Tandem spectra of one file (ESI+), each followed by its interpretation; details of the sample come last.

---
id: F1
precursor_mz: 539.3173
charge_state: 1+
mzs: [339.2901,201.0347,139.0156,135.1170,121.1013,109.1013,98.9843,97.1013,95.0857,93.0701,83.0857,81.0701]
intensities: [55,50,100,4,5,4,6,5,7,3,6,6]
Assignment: Best ion formula, uncertain: C26H52O7PS+. Retention time: 10.3 min.
Assigned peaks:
- 339.2901: C21H39O3+
- 201.0347: C5H14O4PS+
- 139.0156: C3H8O4P+
- 121.1013: C9H13+
- 98.9843: H4O4P+
- 97.1013: C7H13+
- 95.0857: C7H11+
- 83.0857: C6H11+
- 81.0701: C6H9+

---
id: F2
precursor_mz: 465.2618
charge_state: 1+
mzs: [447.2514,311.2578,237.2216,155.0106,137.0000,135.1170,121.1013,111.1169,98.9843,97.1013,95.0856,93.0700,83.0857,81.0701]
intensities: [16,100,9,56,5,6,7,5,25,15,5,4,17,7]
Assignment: Best ion formula, uncertain: C22H42O8P+. Retention time: 10.3 min.
Assigned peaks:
- 447.2514: C22H40O7P+ (loss of H2O)
- 311.2578: C19H35O3+
- 237.2216: C16H29O+
- 155.0106: C3H8O5P+
- 137.0000: C3H6O4P+
- 135.1170: C10H15+
- 121.1013: C9H13+
- 111.1169: C8H15+
- 98.9843: H4O4P+
- 97.1013: C7H13+
- 95.0856: C7H11+
- 83.0857: C6H11+
- 81.0701: C6H9+

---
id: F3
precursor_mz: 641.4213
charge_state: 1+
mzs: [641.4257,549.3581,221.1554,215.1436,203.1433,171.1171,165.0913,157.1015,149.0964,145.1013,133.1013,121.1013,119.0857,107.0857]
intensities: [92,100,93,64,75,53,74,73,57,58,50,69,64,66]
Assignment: By mass alone: 171.1171 C13H15+, 165.0913 C10H13O2+, 157.1015 C12H13+, 149.0964 C10H13O+, 145.1013 C11H13+, 133.1013 C10H13+, 121.1013 C9H13+, 119.0857 C9H11+, 107.0857 C8H11+. Retention time: 10.3 min.

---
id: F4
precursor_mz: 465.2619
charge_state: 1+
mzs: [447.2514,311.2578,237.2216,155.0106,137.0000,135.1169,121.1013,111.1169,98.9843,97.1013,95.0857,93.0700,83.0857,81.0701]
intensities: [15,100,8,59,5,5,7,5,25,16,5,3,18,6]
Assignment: Best ion formula, uncertain: C22H42O8P+. Retention time: 10.4 min.
Assigned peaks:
- 447.2514: C22H40O7P+ (loss of H2O)
- 311.2578: C19H35O3+
- 237.2216: C16H29O+
- 155.0106: C3H8O5P+
- 137.0000: C3H6O4P+
- 135.1169: C10H15+
- 121.1013: C9H13+
- 111.1169: C8H15+
- 98.9843: H4O4P+
- 97.1013: C7H13+
- 95.0857: C7H11+
- 83.0857: C6H11+
- 81.0701: C6H9+

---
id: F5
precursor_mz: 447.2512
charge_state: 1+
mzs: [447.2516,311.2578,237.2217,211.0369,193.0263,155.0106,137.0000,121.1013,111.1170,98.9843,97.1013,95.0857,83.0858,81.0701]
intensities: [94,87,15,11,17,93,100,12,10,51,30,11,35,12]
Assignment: Best ion formula, uncertain: C22H40O7P+. Retention time: 10.4 min.
Assigned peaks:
- 447.2516: precursor
- 311.2578: C19H35O3+
- 237.2217: C16H29O+
- 211.0369: C6H12O6P+
- 193.0263: C6H10O5P+
- 155.0106: C3H8O5P+
- 137.0000: C3H6O4P+
- 121.1013: C9H13+
- 111.1170: C8H15+
- 98.9843: H4O4P+
- 97.1013: C7H13+
- 95.0857: C7H11+
- 83.0858: C6H11+
- 81.0701: C6H9+

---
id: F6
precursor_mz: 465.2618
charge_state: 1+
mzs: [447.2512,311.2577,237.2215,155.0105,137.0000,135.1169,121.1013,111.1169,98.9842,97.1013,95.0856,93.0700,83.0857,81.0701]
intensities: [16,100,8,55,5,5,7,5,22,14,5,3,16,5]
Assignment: Best ion formula, uncertain: C22H42O8P+. Retention time: 10.5 min.
Assigned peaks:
- 447.2512: C22H40O7P+ (loss of H2O)
- 311.2577: C19H35O3+
- 237.2215: C16H29O+
- 155.0105: C3H8O5P+
- 137.0000: C3H6O4P+
- 135.1169: C10H15+
- 121.1013: C9H13+
- 111.1169: C8H15+
- 98.9842: H4O4P+
- 97.1013: C7H13+
- 95.0856: C7H11+
- 83.0857: C6H11+
- 81.0701: C6H9+

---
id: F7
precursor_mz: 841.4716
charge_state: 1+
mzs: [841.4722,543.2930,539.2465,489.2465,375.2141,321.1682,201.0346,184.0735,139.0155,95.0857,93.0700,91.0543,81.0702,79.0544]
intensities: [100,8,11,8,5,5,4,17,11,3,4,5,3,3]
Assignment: By mass alone: 95.0857 C7H11+, 93.0700 C7H9+, 91.0543 C7H7+, 81.0702 C6H9+, 79.0544 C6H7+. Commonly read as 91.0543 (benzyl or tropylium), though other structures fit. Retention time: 10.5 min.

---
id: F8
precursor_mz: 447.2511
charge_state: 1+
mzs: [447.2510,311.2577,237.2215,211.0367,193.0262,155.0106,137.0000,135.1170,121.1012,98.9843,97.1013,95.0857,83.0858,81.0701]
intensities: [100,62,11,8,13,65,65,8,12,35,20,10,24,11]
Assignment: Best ion formula, uncertain: C22H40O7P+. Retention time: 10.5 min.
Assigned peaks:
- 447.2510: precursor
- 311.2577: C19H35O3+
- 237.2215: C16H29O+
- 211.0367: C6H12O6P+
- 193.0262: C6H10O5P+
- 155.0106: C3H8O5P+
- 137.0000: C3H6O4P+
- 135.1170: C10H15+
- 121.1012: C9H13+
- 98.9843: H4O4P+
- 97.1013: C7H13+
- 95.0857: C7H11+
- 83.0858: C6H11+
- 81.0701: C6H9+

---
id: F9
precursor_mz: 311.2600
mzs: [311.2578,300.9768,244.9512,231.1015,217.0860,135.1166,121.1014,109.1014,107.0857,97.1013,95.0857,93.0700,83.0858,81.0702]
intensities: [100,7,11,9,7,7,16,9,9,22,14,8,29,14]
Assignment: By mass alone: 121.1014 C9H13+, 109.1014 C8H13+, 107.0857 C8H11+, 97.1013 C7H13+, 95.0857 C7H11+, 93.0700 C7H9+, 83.0858 C6H11+, 81.0702 C6H9+. Retention time: 10.5 min.

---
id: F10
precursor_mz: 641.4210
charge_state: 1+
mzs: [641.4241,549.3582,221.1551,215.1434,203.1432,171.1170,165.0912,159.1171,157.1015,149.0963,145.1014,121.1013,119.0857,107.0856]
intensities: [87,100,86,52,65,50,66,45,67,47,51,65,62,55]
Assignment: The ion is C42H57O5+. Likely class: Prenol lipids. Retention time: 10.6 min.
Structure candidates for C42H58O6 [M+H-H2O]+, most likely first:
- 0.23 Fucoxanthin, CC(=O)OC1CC(C)(C)C(=C=CC(C)=CC=CC(C)=CC=CC=C(C)C=CC=C(C)C(=O)CC23OC2(C)CC(O)CC3(C)C)C(C)(O)C1
- 0.77 something else
Assigned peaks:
- 641.4241: precursor
- 549.3582: C35H49O5+ (loss of C7H8)
- 215.1434: C15H19O+
- 203.1432: C14H19O+
- 171.1170: C13H15+
- 165.0912: C10H13O2+
- 159.1171: C12H15+
- 157.1015: C12H13+
- 149.0963: C10H13O+
- 145.1014: C11H13+
- 121.1013: C9H13+
- 119.0857: C9H11+
- 107.0856: C8H11+

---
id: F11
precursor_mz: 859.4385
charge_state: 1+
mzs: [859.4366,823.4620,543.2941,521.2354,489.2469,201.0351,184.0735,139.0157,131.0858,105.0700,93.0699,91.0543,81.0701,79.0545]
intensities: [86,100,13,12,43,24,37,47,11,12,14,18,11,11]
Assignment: Losses from the precursor: HCl to 823.4620. By mass alone: 131.0858 C10H11+, 105.0700 C8H9+, 93.0699 C7H9+, 91.0543 C7H7+, 81.0701 C6H9+, 79.0545 C6H7+. Commonly read as 91.0543 (benzyl or tropylium), though other structures fit. Retention time: 10.8 min.

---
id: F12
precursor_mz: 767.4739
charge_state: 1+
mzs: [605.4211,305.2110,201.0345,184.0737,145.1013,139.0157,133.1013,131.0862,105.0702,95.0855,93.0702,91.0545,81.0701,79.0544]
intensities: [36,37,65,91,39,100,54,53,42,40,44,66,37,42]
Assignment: Losses from the precursor: C6H10O5 to 605.4211. By mass alone: 145.1013 C11H13+, 133.1013 C10H13+, 131.0862 C10H11+, 105.0702 C8H9+, 95.0855 C7H11+, 93.0702 C7H9+, 91.0545 C7H7+, 81.0701 C6H9+, 79.0544 C6H7+. Commonly read as 91.0545 (benzyl or tropylium), though other structures fit. Retention time: 11.0 min.

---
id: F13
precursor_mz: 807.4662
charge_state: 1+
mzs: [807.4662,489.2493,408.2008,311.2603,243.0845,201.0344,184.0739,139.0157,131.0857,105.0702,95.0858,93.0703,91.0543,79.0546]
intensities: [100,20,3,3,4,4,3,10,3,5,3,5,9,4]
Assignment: By mass alone: 131.0857 C10H11+, 105.0702 C8H9+, 95.0858 C7H11+, 93.0703 C7H9+, 91.0543 C7H7+, 79.0546 C6H7+. Commonly read as 91.0543 (benzyl or tropylium), though other structures fit. Retention time: 11.0 min.

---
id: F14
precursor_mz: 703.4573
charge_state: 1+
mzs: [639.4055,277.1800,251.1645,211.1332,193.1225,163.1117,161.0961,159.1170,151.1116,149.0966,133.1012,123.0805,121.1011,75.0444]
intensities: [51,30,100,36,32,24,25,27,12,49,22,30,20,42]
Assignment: Tentative formulas, best first: C44H63O7+ 0.75. Top candidate: [M+H]+ of C44H62O7. Assuming C44H63O7+: assigned ions: 639.4055 C42H55O5+, 277.1800 C17H25O3+, 251.1645 C15H23O3+, 211.1332 C12H19O3+, 193.1225 C12H17O2+, 163.1117 C11H15O+, 161.0961 C11H13O+, 159.1170 C12H15+, 151.1116 C10H15O+, 149.0966 C10H13O+, 133.1012 C10H13+, 123.0805 C8H11O+, 121.1011 C9H13+, 75.0444 C3H7O2+. Retention time: 11.2 min.

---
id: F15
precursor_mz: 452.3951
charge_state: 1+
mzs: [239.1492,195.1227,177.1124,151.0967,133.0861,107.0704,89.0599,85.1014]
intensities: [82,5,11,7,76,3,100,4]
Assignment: Likely CCCCCCCCCCCCCCOCCOCCOCCOCCOCCO or a close isomer (C24H50O6, [M+NH4]+). Retention time: 11.2 min.
Structure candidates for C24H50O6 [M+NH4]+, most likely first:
- 0.75 CCCCCCCCCCCCCCOCCOCCOCCOCCOCCO
- 0.25 something else
Assigned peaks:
- 239.1492: C10H23O6+
- 195.1227: C8H19O5+
- 151.0967: C6H15O4+
- 85.1014: C6H13+

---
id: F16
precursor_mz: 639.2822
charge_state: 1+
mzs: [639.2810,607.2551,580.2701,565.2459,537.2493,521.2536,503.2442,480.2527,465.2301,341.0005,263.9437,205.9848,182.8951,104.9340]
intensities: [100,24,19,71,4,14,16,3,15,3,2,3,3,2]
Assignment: Best ion formula, uncertain: C36H39N4O7+. Retention time: 11.4 min.
Assigned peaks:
- 639.2810: precursor
- 607.2551: C35H35N4O6+ (loss of CH4O)
- 565.2459: C33H33N4O5+ (loss of C3H6O2)
- 537.2493: C32H33N4O4+
- 465.2301: C29H29N4O2+

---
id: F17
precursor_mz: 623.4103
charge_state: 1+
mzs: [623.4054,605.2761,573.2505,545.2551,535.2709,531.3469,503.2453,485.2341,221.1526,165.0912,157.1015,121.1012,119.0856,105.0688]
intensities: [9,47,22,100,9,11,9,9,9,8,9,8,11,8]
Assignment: Best ion formula, uncertain: C42H55O4+. Another ion of the same compound would help confirm this. Much of the strong signal is not assigned to this ion. Retention time: 11.5 min.

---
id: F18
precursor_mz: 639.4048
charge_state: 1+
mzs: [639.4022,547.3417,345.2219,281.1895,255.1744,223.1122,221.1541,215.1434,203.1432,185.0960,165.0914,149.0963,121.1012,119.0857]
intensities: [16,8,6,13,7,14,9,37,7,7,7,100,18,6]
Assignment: Best ion formula, uncertain: C42H55O5+. Retention time: 11.6 min.
Assigned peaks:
- 639.4022: precursor
- 547.3417: C35H47O5+ (loss of C7H8)
- 345.2219: C25H29O+
- 281.1895: C20H25O+
- 255.1744: C18H23O+
- 223.1122: C16H15O+
- 221.1541: C14H21O2+
- 215.1434: C15H19O+
- 203.1432: C14H19O+
- 185.0960: C13H13O+
- 165.0914: C10H13O2+
- 149.0963: C10H13O+
- 121.1012: C9H13+
- 119.0857: C9H11+

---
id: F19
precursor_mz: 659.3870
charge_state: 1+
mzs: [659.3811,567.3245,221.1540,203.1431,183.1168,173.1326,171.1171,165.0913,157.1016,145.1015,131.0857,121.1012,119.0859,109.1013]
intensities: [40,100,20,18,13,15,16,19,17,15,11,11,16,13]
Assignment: By mass alone: 173.1326 C13H17+, 171.1171 C13H15+, 165.0913 C10H13O2+, 157.1016 C12H13+, 145.1015 C11H13+, 131.0857 C10H11+, 121.1012 C9H13+, 119.0859 C9H11+, 109.1013 C8H13+. Tentative formulas, best first: C31H55N4O11+ 0.21; C41H56O5P+ 0.15. Retention time: 11.6 min.

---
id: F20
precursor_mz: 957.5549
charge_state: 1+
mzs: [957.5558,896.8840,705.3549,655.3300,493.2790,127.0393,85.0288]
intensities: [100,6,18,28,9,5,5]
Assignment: By mass alone: 127.0393 C6H7O3+, 85.0288 C4H5O2+. Retention time: 11.7 min.

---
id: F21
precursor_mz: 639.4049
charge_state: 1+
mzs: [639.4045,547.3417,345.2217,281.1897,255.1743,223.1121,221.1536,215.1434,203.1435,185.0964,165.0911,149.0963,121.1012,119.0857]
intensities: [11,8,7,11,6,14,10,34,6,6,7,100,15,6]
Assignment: Best ion formula, uncertain: C42H55O5+. Retention time: 11.7 min.
Assigned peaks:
- 639.4045: precursor
- 547.3417: C35H47O5+ (loss of C7H8)
- 345.2217: C25H29O+
- 281.1897: C20H25O+
- 255.1743: C18H23O+
- 223.1121: C16H15O+
- 221.1536: C14H21O2+
- 215.1434: C15H19O+
- 203.1435: C14H19O+
- 185.0964: C13H13O+
- 165.0911: C10H13O2+
- 149.0963: C10H13O+
- 121.1012: C9H13+
- 119.0857: C9H11+

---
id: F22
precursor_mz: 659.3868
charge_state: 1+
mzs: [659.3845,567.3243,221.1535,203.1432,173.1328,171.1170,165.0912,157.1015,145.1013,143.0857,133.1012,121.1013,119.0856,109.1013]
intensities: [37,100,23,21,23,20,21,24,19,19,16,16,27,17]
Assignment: By mass alone: 173.1328 C13H17+, 171.1170 C13H15+, 157.1015 C12H13+, 145.1013 C11H13+, 143.0857 C11H11+, 133.1012 C10H13+, 121.1013 C9H13+, 119.0856 C9H11+, 109.1013 C8H13+. Tentative formulas, best first: C31H55N4O11+ 0.21; C41H56O5P+ 0.18. Retention time: 11.7 min.

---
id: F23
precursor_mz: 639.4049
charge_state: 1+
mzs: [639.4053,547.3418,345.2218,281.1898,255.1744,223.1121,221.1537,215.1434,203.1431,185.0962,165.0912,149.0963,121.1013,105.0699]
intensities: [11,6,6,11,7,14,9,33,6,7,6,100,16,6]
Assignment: Best ion formula, uncertain: C42H55O5+. Retention time: 11.8 min.
Assigned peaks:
- 639.4053: precursor
- 547.3418: C35H47O5+ (loss of C7H8)
- 345.2218: C25H29O+
- 281.1898: C20H25O+
- 255.1744: C18H23O+
- 223.1121: C16H15O+
- 221.1537: C14H21O2+
- 215.1434: C15H19O+
- 203.1431: C14H19O+
- 185.0962: C13H13O+
- 165.0912: C10H13O2+
- 149.0963: C10H13O+
- 121.1013: C9H13+
- 105.0699: C8H9+

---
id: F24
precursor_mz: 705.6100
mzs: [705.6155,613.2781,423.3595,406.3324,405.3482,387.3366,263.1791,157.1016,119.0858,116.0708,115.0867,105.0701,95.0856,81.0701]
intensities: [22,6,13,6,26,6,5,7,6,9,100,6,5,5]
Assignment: By mass alone: 157.1016 C12H13+, 119.0858 C9H11+, 116.0708 C5H10NO2+, 115.0867 C5H11N2O+, 105.0701 C8H9+, 95.0856 C7H11+, 81.0701 C6H9+. Retention time: 11.8 min.

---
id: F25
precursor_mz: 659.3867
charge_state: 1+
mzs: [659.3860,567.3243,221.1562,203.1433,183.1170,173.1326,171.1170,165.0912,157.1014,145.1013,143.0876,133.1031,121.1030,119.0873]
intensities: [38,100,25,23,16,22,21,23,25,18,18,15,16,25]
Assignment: By mass alone: 173.1326 C13H17+, 171.1170 C13H15+, 157.1014 C12H13+, 145.1013 C11H13+. Retention time: 11.8 min.

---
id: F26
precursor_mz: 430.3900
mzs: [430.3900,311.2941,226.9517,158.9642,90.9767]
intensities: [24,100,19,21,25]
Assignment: Tentative formulas, best first: C25H52NO4+ 0.27. Retention time: 11.8 min.

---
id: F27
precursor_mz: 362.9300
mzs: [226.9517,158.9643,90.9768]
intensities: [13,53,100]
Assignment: Likely salt cluster ion: C2H9O10SNa6+. Retention time: 11.8 min.

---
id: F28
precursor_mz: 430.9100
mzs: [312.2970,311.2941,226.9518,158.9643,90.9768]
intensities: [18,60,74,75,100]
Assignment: Likely inorganic or metal-containing ion. Retention time: 11.8 min.

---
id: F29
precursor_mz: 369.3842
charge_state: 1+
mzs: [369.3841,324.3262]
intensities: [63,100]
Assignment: [M+H]+ of C23H48N2O; a weak lead is Stearamidopropyl dimethylamine, CCCCCCCCCCCCCCCCCC(=O)NCCCN(C)C or something close to it. Likely class: Fatty Acyls. Retention time: 11.9 min.
Structure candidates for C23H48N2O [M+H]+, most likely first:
- 0.68 Stearamidopropyl dimethylamine, CCCCCCCCCCCCCCCCCC(=O)NCCCN(C)C
- 0.32 something else
Assigned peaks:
- 369.3841: precursor
- 324.3262: C21H42NO+ (loss of C2H7N)

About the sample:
Source: Pseudo-nitzschia hasleana
MS platform: Q-Exactive
Extract: unfiltered
Material: culture dissolved organic matter
Project: Pseudonitzschia Metabolomes
Tags: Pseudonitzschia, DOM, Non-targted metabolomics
